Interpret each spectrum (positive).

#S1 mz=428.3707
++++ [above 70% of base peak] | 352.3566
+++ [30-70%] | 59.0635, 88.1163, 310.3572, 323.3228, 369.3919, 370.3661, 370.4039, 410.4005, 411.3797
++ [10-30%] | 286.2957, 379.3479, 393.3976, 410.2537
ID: Ion formula probably C25H50NO4+. This scan alone may not settle the call. Eluted at 5.2 min.

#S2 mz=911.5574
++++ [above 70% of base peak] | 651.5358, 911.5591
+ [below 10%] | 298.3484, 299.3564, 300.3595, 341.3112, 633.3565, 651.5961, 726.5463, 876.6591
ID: Ion formula probably C49H84O13P+. Another ion of the same compound would help confirm this. Eluted at 5.8 min.

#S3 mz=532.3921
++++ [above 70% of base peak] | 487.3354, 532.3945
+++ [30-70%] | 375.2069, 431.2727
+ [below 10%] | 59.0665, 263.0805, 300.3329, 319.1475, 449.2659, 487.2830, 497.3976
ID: The ion is C32H55NO3P+. Class: Benzene and substituted derivatives. This scan alone may not settle the call. Eluted at 5.0 min.
Peak formulas, by exact mass: 532.3945 precursor; 487.3354 C30H48O3P+ loss of C2H7N; 431.2727 C26H40O3P+; 375.2069 C22H32O3P+; 319.1475 C18H24O3P+

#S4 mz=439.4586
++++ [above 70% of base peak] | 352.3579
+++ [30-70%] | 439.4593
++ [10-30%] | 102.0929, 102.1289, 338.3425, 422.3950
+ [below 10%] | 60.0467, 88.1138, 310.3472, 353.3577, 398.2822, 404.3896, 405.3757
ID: Formula candidates: C28H59N2O+ 0.10. Eluted at 4.5 min.

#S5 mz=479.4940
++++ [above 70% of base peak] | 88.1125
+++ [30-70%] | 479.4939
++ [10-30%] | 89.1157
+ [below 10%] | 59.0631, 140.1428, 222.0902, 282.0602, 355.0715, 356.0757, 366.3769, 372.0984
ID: By mass alone: 88.1125 C5H14N+. Formula candidates: C31H63N2O+ 0.27. Eluted at 4.4 min.

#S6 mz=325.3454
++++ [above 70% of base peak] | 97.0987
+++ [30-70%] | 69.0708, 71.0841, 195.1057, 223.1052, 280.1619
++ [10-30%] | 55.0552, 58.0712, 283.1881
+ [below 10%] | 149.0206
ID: By mass alone: 69.0708 C5H9+, 55.0552 C4H7+. Eluted at 7.0 min.

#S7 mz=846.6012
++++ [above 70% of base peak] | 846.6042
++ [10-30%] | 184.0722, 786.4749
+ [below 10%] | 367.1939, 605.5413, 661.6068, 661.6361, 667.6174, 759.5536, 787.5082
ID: Ion formula probably C49H85NO8P+. Eluted at 6.6 min.
Peak formulas, by exact mass: 846.6042 precursor; 184.0722 C5H15NO4P+

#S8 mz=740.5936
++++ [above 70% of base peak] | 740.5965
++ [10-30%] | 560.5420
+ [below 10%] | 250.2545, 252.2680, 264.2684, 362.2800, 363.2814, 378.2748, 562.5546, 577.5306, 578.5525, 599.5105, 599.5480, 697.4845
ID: Formula candidates: C43H83NO6P+ 0.35. Eluted at 6.9 min.

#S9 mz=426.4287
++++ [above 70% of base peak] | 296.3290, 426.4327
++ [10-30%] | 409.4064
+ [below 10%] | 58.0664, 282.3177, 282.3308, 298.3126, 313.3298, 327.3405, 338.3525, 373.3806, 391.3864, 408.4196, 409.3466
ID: Ion C27H56NO2+, likely [M+H]+ of C27H55NO2; structure open. Eluted at 4.6 min.
Possible structures for C27H55NO2 [M+H]+ (probability): N-(3-hydroxypropyl)tetracosanamide, CCCCCCCCCCCCCCCCCCCCCCCC(=O)NCCCO: 11%; N-(2-hydroxyethyl)pentacosanamide, CCCCCCCCCCCCCCCCCCCCCCCCC(=O)NCCO (in silico): 6%; not listed: 83%
Peak formulas, by exact mass: 426.4327 precursor; 409.4064 C27H53O2+ loss of NH3; 408.4196 C27H54NO+ loss of H2O; 373.3806 C27H49+ loss of 2 H2O + NH3; 298.3126 C19H40NO+; 296.3290 C20H42N+

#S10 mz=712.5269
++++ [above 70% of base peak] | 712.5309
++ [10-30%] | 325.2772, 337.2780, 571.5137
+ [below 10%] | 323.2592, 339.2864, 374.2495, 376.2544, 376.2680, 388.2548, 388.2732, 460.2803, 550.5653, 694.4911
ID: The ion is C40H75NO7P+. Class: Glycerophospholipids. Eluted at 6.6 min.
Peak formulas, by exact mass: 712.5309 precursor; 694.4911 C40H71O7P+•; 460.2803 C23H43NO6P+; 374.2495 C26H32NO+; 337.2780 C24H35N+•; 325.2772 C23H35N+•; 323.2592 C20H35O3+

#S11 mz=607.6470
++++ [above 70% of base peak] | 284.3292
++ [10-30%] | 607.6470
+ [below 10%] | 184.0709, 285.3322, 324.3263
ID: Formula candidates: C40H83N2O+ 0.25. Eluted at 4.1 min.

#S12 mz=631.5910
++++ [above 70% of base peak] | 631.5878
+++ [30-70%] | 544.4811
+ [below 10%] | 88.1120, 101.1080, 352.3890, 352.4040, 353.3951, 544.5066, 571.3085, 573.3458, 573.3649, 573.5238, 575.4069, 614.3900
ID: By mass alone: 101.1080 C5H13N2+, 88.1120 C5H14N+. Eluted at 5.6 min.

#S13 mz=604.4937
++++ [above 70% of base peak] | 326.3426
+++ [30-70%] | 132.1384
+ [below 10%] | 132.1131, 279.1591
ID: By mass alone: 132.1384 C7H18NO+. Formula candidates: C37H66NO5+ 0.74. Eluted at 4.6 min.

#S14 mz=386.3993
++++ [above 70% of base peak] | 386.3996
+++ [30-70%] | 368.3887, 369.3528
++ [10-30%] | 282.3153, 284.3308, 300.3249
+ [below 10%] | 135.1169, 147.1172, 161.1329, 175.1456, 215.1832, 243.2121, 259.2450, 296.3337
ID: The ion is C24H52NO2+. Eluted at 6.0 min.
Peak formulas, by exact mass: 386.3996 precursor; 368.3887 C24H50NO+ loss of H2O; 300.3249 C19H42NO+ loss of C5H10O; 284.3308 C19H42N+; 282.3153 C19H40N+

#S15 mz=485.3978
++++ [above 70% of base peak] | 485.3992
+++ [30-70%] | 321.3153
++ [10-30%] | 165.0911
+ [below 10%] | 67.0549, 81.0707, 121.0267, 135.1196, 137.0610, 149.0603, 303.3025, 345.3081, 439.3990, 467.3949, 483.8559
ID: Ion formula probably C32H53O3+. Eluted at 6.0 min.
Peak formulas, by exact mass: 485.3992 precursor; 321.3153 C22H41O+; 303.3025 C22H39+; 165.0911 C10H13O2+; 149.0603 C9H9O2+; 81.0707 C6H9+

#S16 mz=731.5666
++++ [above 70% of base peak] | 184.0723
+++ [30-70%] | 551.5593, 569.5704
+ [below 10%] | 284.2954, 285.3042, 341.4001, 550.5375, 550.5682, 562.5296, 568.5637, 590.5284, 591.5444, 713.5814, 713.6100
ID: Tentatively the lipid PE-Cer 38:2;O3 (C40H79N2O7P, [M+H]+). This scan alone may not settle the call. Eluted at 7.1 min.
Peak formulas, by exact mass: 568.5637 C36H74NO3+; 562.5296 C33H73NO3P+; 284.2954 C18H38NO+; 184.0723 C5H15NO4P+

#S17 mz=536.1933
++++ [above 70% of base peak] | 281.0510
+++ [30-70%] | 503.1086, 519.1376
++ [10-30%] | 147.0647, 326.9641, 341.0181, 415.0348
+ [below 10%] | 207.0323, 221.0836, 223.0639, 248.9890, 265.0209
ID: Reads as siloxane background ion. Eluted at 6.9 min.

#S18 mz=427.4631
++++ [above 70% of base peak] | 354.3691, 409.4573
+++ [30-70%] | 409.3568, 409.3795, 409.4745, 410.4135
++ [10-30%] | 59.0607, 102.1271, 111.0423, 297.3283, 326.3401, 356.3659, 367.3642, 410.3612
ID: By mass alone: 102.1271 C6H16N+, 59.0607 C2H7N2+. Eluted at 4.9 min.

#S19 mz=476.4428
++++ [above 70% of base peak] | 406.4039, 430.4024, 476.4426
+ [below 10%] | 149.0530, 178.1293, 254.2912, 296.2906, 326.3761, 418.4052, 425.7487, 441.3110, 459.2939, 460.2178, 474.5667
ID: Precursor loses C2H6O to 430.4024. Formula candidates: C31H58NO2+ 0.43. Eluted at 6.0 min.

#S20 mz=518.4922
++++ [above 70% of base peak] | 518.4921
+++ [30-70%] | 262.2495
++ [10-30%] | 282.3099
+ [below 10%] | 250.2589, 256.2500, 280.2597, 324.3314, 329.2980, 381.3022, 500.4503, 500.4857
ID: The ion is C34H64NO2+. Eluted at 6.4 min.

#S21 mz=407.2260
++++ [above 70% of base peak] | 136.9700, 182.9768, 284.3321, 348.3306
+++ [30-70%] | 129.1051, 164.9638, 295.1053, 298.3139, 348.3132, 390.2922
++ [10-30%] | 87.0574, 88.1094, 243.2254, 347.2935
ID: Ion formula probably C20H39O4S2+. This scan alone may not settle the call. Eluted at 4.0 min.

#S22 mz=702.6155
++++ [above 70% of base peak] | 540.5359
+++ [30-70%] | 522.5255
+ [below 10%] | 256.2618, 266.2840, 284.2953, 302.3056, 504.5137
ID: Formula candidates: C41H85NO5P+ 0.26. Eluted at 6.4 min.

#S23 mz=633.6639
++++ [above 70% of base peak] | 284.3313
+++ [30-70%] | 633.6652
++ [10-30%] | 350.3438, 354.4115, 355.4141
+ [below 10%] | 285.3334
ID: Formula candidates: C42H85N2O+ 0.41. Eluted at 4.2 min.

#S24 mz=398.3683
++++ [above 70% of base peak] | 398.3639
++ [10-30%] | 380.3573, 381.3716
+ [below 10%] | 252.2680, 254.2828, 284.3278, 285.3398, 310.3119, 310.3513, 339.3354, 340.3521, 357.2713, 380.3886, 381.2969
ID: Precursor loses H2O to 380.3573. Eluted at 4.2 min.

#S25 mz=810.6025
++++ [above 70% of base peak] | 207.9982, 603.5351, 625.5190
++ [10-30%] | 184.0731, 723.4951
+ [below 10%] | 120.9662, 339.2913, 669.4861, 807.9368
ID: Ion C46H85NO8P+, likely [M+H]+ of C46H84NO8P; structure open. Eluted at 6.0 min.
Peak formulas, by exact mass: 723.4951 C41H72O8P+ loss of C5H13N; 669.4861 C38H70O7P+; 603.5351 C39H71O4+; 184.0731 C5H15NO4P+

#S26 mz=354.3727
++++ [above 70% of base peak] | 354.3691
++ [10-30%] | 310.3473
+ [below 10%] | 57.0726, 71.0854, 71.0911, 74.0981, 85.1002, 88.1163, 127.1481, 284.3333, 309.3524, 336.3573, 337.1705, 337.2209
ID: Precursor loses CH3NO to 309.3524. Formula candidates: C23H48NO+ 0.55. Top candidate: [M+H]+ of C23H47NO. Assuming C23H48NO+: fragments: 310.3473 C21H44N+, 309.3524 C22H45+, 127.1481 C9H19+, 85.1002 C6H13+, 71.0854 C5H11+. Eluted at 5.3 min.

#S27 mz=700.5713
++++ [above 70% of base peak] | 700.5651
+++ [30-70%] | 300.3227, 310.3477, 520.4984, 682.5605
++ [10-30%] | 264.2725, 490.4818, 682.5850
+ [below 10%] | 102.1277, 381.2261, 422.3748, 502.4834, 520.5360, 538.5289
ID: Precursor loses H2O to 682.5605. By mass alone: 102.1277 C6H16N+. Eluted at 5.0 min.

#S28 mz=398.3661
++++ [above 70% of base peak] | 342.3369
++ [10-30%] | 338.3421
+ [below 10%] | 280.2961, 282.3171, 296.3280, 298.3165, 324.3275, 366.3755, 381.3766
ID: Ion C24H48NO3+, likely [M+H]+ of C24H47NO3; structure open. Eluted at 4.8 min.
Peak formulas, by exact mass: 342.3369 C21H44NO2+ loss of C3H4O; 338.3421 C22H44NO+ loss of C2H4O2; 324.3275 C21H42NO+ loss of C3H6O2

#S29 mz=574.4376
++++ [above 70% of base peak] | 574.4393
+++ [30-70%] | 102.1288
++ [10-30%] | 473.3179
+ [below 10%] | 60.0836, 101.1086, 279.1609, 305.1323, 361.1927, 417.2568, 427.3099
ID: By mass alone: 102.1288 C6H16N+. Formula candidates: C35H61NO3P+ 0.10. Eluted at 4.6 min.

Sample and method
Sample origin: Mus musculus
Strain: C57BL/6
Material: dorsal root ganglia
Time: 24 weeks of age
Treatment: control diet
Title: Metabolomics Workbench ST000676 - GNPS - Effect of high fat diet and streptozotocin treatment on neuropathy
